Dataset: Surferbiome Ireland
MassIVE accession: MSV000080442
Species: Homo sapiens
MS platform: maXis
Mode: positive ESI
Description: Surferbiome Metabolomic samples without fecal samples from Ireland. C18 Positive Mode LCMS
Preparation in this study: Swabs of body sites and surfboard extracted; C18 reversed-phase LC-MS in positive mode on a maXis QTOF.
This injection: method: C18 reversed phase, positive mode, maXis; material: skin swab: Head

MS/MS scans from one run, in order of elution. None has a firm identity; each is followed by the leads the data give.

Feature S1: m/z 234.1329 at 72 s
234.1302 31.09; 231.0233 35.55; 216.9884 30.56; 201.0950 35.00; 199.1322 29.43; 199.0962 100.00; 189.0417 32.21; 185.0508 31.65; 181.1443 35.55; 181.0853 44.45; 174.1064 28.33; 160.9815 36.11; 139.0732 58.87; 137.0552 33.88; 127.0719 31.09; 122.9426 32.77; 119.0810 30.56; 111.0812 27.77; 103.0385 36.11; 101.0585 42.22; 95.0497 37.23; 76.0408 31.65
Precursor loses H2O + NH3 to 199.0962. By mass alone: 111.0812 C7H11O+, 103.0385 C4H7O3+.

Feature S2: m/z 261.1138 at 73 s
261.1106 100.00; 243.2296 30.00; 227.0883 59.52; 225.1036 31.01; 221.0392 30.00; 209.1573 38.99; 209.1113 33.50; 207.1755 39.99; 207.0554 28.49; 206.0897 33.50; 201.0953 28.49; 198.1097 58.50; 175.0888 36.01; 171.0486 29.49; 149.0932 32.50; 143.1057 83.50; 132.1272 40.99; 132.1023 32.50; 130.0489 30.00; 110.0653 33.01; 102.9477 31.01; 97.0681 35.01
Not annotated.

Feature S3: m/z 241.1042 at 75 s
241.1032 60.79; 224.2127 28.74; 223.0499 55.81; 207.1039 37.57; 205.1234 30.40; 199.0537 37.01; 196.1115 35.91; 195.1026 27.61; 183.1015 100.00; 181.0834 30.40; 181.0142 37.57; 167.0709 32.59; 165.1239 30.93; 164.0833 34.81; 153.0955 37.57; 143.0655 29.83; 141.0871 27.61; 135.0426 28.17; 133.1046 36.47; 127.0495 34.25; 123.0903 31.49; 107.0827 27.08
Precursor loses C2H4O2 to 181.0834.

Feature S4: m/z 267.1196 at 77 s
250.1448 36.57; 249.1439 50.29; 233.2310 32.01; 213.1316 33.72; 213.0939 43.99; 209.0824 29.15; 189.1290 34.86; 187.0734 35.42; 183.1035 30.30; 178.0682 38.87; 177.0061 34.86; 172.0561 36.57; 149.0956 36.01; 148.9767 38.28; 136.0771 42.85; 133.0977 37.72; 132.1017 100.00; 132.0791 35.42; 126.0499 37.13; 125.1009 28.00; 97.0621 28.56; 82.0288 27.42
Not annotated.

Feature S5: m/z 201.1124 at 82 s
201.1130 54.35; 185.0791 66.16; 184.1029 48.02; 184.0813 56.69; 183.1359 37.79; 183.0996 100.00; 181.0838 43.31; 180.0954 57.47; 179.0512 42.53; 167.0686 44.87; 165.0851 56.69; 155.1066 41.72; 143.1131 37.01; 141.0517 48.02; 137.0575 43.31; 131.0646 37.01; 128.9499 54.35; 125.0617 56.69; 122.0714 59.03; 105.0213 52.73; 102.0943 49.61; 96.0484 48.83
Best ion formula, uncertain: C10H17O4+. Some main peaks are unassigned, so the spectrum may be mixed.

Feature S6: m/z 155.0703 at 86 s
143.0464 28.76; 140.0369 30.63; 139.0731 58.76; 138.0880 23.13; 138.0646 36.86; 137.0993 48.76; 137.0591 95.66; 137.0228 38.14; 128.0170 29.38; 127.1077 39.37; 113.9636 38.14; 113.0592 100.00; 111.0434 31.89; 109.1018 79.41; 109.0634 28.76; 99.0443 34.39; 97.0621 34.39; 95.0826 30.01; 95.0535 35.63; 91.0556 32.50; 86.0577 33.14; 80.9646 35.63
The ion is C8H11O3+.

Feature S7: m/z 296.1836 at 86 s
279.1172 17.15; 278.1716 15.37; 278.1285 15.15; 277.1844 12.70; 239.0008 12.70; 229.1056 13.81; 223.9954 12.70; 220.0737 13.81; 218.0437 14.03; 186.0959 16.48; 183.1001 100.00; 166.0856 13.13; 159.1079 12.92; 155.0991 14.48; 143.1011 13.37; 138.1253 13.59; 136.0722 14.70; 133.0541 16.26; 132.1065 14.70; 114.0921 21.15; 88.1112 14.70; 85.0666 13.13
Best ion formula, uncertain: C14H27NNaO4+. Some main peaks are unassigned, so the spectrum may be mixed.

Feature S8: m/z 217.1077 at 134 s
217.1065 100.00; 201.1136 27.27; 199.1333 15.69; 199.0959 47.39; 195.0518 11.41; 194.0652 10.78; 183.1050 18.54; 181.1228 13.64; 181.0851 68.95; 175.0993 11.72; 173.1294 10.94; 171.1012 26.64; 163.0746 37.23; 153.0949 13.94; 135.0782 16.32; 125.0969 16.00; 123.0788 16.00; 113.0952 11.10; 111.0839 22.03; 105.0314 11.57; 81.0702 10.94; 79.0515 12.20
Best ion formula, uncertain: C10H17O5+.

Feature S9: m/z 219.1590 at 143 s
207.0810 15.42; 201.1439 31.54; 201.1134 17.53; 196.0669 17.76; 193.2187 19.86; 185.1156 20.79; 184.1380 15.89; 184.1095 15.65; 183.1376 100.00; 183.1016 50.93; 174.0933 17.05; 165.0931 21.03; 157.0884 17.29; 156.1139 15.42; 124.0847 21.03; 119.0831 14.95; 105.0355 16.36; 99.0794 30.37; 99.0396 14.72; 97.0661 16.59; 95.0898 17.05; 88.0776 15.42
Best ion formula, uncertain: C11H23O4+. Some main peaks are unassigned, so the spectrum may be mixed.

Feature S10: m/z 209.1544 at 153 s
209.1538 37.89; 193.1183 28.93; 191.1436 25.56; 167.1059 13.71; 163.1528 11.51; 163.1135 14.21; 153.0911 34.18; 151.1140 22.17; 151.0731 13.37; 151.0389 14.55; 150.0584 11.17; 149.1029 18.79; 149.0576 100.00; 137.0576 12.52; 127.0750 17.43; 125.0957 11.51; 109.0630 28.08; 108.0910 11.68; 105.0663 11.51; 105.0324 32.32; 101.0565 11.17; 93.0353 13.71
The ion is C13H21O2+. Some main peaks are unassigned, so the spectrum may be mixed.

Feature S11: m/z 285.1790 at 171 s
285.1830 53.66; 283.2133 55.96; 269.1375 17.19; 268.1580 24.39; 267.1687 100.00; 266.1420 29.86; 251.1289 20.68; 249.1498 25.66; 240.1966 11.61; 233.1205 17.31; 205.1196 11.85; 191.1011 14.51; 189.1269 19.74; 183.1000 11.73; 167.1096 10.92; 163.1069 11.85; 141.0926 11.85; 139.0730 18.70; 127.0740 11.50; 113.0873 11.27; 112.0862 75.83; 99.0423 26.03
Precursor loses H2O to 267.1687. By mass alone: 163.1069 C6H15N2O3+, 112.0862 C5H10N3+.

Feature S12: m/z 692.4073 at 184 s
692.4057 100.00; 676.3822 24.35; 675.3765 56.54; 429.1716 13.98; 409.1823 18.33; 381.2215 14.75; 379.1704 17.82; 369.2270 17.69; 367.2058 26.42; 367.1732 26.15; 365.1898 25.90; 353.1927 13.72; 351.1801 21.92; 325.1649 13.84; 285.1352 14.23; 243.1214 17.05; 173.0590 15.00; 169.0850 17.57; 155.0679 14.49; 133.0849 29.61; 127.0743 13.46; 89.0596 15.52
Precursor loses NH3 to 675.3765. By mass alone: 89.0596 C4H9O2+. Possible markers: 89.0596 (polyethylene glycol unit).

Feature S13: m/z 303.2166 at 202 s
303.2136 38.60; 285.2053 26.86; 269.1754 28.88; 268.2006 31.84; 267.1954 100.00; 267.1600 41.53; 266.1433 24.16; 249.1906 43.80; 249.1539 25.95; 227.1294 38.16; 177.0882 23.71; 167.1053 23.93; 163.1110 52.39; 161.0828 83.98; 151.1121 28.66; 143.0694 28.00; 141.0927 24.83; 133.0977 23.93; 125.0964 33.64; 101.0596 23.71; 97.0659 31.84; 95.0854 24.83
Best ion formula, uncertain: C16H31O5+. Some main peaks are unassigned, so the spectrum may be mixed.

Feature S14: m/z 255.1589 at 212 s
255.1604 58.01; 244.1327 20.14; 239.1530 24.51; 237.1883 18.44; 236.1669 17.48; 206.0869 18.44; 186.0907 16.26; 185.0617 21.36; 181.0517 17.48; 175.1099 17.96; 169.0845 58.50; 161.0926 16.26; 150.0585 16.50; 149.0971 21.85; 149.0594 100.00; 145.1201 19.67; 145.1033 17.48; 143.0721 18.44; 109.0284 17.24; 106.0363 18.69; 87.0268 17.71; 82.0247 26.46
By mass alone: 149.0971 C10H13O+.

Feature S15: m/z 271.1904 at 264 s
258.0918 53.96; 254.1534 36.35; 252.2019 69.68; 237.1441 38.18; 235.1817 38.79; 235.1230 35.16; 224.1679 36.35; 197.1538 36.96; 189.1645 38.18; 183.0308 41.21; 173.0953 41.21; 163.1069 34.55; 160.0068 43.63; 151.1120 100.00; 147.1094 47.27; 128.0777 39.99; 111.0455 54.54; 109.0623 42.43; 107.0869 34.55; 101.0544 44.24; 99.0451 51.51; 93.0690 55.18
Best ion formula, uncertain: C15H27O4+. Some main peaks are unassigned, so the spectrum may be mixed.

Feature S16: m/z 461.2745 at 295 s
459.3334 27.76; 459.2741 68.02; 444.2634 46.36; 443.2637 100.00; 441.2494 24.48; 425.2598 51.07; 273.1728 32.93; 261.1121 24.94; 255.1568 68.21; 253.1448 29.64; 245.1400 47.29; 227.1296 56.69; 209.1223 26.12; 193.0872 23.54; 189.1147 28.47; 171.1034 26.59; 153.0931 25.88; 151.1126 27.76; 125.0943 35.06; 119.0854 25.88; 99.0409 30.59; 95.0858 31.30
Precursor loses H2O to 443.2637. By mass alone: 151.1126 C10H15O+, 119.0854 C9H11+, 95.0858 C7H11+.

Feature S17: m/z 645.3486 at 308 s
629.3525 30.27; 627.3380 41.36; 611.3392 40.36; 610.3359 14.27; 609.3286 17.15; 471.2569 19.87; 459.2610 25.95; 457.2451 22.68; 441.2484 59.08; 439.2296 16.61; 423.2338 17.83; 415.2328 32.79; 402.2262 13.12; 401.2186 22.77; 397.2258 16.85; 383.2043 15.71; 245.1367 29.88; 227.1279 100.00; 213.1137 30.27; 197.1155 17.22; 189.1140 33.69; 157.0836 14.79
Precursor loses H2O to 627.3380, 2 H2O to 609.3286. Ranked ion formulas (unconfirmed): C31H50N4NaO9+ (score 0.16, explains 100%).

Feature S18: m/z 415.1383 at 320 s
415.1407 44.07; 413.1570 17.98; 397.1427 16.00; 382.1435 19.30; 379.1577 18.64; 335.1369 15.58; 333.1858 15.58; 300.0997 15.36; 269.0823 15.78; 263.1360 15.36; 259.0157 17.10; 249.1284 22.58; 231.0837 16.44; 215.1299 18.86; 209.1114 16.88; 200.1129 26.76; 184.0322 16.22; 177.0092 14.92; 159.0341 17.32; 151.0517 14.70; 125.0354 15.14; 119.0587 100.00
Unassigned.

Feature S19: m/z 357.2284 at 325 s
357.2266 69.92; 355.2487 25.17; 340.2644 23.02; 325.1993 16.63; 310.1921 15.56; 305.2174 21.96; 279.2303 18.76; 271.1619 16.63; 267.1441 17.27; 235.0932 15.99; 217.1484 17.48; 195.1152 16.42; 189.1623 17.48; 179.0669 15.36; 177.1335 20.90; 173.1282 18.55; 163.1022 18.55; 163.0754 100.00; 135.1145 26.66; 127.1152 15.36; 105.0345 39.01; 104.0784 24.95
No confident match or formula.

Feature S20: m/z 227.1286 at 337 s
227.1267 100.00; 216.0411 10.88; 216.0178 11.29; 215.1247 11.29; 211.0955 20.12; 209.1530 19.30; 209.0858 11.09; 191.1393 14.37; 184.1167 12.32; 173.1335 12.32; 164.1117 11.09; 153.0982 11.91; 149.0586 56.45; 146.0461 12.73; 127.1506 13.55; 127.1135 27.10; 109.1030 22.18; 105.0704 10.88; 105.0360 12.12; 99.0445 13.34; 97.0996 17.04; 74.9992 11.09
Best ion formula, uncertain: C12H19O4+. Some main peaks are unassigned, so the spectrum may be mixed.

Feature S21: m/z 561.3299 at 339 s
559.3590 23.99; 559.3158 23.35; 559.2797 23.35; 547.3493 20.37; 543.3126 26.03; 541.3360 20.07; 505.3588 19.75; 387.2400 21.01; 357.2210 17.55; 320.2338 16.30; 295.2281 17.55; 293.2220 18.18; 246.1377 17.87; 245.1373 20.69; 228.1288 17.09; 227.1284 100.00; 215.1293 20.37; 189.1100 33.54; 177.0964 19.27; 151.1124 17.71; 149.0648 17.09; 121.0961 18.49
By mass alone: 151.1124 C10H15O+.

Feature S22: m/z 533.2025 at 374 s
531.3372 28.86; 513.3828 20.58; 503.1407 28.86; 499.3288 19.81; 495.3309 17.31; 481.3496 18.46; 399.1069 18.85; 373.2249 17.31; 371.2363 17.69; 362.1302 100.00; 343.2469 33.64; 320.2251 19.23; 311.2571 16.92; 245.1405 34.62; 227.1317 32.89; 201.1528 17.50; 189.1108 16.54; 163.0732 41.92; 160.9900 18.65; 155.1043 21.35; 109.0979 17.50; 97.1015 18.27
By mass alone: 97.1015 C7H13+.
